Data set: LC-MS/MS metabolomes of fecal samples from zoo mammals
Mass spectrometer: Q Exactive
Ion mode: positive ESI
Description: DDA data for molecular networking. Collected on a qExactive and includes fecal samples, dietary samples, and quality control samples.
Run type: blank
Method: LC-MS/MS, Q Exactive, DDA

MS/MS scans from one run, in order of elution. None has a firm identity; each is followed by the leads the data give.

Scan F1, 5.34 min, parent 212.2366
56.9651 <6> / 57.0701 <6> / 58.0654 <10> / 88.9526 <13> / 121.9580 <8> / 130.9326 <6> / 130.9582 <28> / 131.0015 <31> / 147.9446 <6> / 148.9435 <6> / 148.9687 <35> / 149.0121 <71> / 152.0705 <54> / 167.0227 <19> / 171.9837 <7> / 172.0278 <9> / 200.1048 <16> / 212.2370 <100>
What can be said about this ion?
Tentative composition C14H30N+. This spectrum alone may not be enough to confirm it. Much of the strong signal is not assigned to this ion.

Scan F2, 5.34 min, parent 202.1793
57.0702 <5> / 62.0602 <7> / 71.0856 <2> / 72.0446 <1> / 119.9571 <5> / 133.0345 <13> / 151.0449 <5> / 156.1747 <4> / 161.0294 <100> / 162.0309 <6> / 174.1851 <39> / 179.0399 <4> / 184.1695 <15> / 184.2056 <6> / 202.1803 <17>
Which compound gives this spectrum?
Likely formula C11H23NO2 ([M+H]+, ion C11H24NO2+).

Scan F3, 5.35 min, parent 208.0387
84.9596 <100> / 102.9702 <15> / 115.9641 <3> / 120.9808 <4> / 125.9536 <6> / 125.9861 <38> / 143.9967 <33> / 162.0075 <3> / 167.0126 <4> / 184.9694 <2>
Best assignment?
Probably not a sample metabolite as such: calcium adduct ion, CaC7H10N3O2+. (p = 0.80)
